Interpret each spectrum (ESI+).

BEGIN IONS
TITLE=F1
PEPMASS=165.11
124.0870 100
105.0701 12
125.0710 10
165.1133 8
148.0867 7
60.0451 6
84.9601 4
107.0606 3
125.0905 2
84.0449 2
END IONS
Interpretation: No confident match or formula. RT = 11.7 min

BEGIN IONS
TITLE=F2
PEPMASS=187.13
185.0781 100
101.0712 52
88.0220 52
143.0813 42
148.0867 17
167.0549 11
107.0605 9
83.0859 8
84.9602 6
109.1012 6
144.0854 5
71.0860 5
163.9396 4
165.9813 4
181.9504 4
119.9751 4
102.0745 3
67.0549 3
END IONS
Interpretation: Low-mass fragments fit 143.0813 C6H11N2O2+. RT = 11.6 min

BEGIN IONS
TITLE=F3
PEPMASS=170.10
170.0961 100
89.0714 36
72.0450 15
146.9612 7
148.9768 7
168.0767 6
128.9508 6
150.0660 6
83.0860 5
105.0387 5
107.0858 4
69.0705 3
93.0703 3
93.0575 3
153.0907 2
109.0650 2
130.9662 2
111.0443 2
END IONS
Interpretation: Low-mass fragments fit 107.0858 C8H11+, 93.0703 C7H9+, 89.0714 C3H9N2O+, 83.0860 C6H11+, 69.0705 C5H9+. RT = 11.6 min

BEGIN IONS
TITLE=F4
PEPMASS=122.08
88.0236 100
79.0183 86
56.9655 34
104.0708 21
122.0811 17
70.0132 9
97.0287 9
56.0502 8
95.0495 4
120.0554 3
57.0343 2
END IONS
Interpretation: Low-mass fragments fit 104.0708 C4H10NO2+. RT = 11.7 min

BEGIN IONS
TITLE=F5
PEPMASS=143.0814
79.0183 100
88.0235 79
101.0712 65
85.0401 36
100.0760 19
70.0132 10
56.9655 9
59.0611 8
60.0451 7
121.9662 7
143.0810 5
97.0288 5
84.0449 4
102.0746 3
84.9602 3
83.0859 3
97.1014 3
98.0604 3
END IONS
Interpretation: Low-mass fragments fit 101.0712 C4H9N2O+, 100.0760 C5H10NO+, 85.0401 C3H5N2O+, 60.0451 C2H6NO+, 59.0611 C2H7N2+. RT = 11.6 min

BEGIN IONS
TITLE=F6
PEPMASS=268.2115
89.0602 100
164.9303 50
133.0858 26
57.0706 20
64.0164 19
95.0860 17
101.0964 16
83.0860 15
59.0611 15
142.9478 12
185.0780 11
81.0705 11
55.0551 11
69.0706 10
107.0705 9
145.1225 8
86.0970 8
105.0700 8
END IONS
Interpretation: Low-mass fragments fit 107.0705 C4H11O3+, 95.0860 C7H11+, 86.0970 C5H12N+, 83.0860 C6H11+, 81.0705 C6H9+, 69.0706 C5H9+, 59.0611 C2H7N2+, 57.0706 C4H9+. RT = 11.6 min

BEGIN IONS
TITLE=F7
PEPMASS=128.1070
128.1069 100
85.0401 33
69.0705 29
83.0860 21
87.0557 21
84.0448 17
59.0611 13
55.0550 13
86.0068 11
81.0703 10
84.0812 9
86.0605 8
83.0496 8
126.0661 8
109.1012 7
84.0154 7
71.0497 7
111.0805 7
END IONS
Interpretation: Low-mass fragments fit 86.0605 C4H8NO+, 84.0812 C5H10N+, 84.0448 C4H6NO+, 83.0860 C6H11+, 83.0496 C5H7O+, 81.0703 C6H9+, 69.0705 C5H9+, 59.0611 C2H7N2+. RT = 11.7 min

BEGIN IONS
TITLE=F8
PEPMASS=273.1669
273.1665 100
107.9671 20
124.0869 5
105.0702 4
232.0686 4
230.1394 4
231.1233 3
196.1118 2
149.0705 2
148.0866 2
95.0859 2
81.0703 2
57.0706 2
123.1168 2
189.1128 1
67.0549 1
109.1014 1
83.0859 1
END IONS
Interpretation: Low-mass fragments fit 124.0869 C6H10N3+, 123.1168 C9H15+, 105.0702 C8H9+, 95.0859 C7H11+, 81.0703 C6H9+, 57.0706 C4H9+. RT = 11.6 min

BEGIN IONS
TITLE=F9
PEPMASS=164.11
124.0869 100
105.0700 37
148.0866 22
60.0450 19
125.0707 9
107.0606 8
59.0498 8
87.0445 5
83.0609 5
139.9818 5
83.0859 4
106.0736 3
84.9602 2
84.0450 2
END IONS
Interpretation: Low-mass fragments fit 60.0450 C2H6NO+, 59.0498 C3H7O+. RT = 11.7 min

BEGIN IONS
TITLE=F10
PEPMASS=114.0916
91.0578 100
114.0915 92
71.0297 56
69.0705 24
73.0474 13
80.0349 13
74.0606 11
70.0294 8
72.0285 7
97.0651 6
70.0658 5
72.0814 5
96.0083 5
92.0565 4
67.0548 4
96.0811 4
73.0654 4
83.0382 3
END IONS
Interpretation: Low-mass fragments fit 97.0651 C6H9O+, 74.0606 C3H8NO+, 70.0658 C4H8N+, 70.0294 C3H4NO+, 69.0705 C5H9+. RT = 11.6 min

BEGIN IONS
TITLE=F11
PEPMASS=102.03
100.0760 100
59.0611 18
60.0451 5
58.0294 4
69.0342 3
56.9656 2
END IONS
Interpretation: No annotation. RT = 11.8 min

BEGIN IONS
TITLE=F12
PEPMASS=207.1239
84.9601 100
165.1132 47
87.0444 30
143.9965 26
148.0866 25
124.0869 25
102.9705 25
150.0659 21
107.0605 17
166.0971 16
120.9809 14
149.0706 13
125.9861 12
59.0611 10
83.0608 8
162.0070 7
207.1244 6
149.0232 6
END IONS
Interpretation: Low-mass fragments fit 124.0869 C6H10N3+, 107.0605 C6H7N2+, 87.0444 C4H7O2+, 83.0608 C4H7N2+, 59.0611 C2H7N2+. RT = 11.7 min

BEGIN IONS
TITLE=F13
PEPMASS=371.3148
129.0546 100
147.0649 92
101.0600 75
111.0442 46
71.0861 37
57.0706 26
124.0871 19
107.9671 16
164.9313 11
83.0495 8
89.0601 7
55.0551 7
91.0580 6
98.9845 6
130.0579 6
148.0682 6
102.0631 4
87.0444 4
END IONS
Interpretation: Low-mass fragments fit 129.0546 C6H9O3+, 124.0871 C6H10N3+, 111.0442 C6H7O2+, 101.0600 C5H9O2+, 89.0601 C4H9O2+, 83.0495 C5H7O+, 71.0861 C5H11+, 57.0706 C4H9+. RT = 11.9 min

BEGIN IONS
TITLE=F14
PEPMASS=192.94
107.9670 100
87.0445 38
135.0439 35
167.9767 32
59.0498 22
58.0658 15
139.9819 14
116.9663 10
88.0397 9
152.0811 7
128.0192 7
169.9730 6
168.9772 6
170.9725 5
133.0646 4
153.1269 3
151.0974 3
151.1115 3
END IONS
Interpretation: No confident match or formula. RT = 11.8 min

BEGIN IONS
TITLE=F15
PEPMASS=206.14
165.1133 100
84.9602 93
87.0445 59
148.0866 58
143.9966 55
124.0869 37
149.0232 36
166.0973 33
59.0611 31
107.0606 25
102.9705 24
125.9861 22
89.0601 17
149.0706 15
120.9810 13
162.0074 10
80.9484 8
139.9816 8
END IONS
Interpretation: Low-mass fragments fit 124.0869 C6H10N3+, 107.0606 C6H7N2+, 89.0601 C4H9O2+, 87.0445 C4H7O2+, 59.0611 C2H7N2+. RT = 11.8 min

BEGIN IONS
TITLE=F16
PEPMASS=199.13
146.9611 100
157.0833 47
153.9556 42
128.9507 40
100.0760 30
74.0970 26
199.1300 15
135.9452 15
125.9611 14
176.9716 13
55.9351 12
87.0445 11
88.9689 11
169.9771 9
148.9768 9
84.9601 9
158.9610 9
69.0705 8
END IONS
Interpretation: Unknown. RT = 11.8 min

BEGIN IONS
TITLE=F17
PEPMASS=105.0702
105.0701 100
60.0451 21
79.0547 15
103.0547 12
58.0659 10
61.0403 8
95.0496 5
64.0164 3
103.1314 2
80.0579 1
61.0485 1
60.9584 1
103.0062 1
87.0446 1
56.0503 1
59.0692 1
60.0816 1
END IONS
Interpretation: Low-mass fragments fit 103.0547 C8H7+, 79.0547 C6H7+. RT = 11.7 min

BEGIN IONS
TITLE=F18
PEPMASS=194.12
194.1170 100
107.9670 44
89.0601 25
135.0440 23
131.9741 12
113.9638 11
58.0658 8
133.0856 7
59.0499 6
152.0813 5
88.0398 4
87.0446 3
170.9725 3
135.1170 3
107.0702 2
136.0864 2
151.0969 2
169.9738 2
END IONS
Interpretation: Low-mass fragments fit 89.0601 C4H9O2+, 88.0398 C3H6NO2+, 87.0446 C4H7O2+, 59.0499 C3H7O+, 58.0658 C3H8N+. RT = 11.8 min

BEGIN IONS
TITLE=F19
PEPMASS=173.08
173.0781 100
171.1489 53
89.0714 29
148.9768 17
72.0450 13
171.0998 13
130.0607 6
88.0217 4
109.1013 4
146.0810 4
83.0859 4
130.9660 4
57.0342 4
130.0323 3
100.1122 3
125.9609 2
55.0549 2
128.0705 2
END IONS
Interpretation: Low-mass fragments fit 83.0859 C6H11+, 57.0342 C3H5O+. RT = 11.7 min

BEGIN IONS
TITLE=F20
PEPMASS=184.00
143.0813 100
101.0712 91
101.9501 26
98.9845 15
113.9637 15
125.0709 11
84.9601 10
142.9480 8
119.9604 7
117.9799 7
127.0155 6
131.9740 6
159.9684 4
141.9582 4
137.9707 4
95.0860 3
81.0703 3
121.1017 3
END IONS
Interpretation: Unknown. RT = 11.7 min

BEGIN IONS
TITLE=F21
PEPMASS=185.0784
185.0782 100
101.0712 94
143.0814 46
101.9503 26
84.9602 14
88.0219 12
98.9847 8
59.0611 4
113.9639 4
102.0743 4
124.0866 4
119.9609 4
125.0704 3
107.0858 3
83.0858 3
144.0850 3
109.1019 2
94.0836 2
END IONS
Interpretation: Low-mass fragments fit 143.0814 C6H11N2O2+. RT = 11.7 min

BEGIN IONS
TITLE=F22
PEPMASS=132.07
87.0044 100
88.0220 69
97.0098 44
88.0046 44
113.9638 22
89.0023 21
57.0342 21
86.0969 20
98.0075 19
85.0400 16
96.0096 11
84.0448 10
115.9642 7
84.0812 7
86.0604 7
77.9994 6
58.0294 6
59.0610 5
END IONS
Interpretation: Low-mass fragments fit 84.0812 C5H10N+. RT = 11.8 min

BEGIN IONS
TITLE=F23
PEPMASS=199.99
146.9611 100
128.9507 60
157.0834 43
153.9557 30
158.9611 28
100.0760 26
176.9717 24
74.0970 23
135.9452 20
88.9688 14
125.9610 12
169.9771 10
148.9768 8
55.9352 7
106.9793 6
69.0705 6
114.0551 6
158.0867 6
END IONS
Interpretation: Likely inorganic or metal-containing ion. RT = 11.8 min

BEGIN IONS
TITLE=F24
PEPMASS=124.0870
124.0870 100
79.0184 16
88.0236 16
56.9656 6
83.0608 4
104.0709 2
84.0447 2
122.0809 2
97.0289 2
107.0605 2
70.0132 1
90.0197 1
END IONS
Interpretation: Low-mass fragments fit 107.0605 C6H7N2+, 83.0608 C4H7N2+. RT = 11.9 min

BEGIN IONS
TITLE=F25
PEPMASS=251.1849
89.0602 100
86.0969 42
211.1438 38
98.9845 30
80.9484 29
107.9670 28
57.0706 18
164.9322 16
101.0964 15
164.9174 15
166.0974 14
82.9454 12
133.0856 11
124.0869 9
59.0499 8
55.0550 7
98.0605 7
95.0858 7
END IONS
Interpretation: Low-mass fragments fit 166.0974 C8H12N3O+, 124.0869 C6H10N3+, 101.0964 C6H13O+, 98.0605 C5H8NO+, 95.0858 C7H11+, 89.0602 C4H9O2+, 86.0969 C5H12N+. RT = 11.6 min

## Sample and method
Organism: Nostoc punctiforme
Mass spectrometer: Q Exactive
Preparation in this study: Colonies and surrounding agar extracted; analysed by UPLC-MS on a Q Exactive.
Sample metadata: strain: ATCC 29133 (PCC 73102); medium: BG110 agar (no nitrogen); genotype: pks2 knockout; extract: colony and surrounding agar
Study: Nostoc punctiforme ATCC 29133
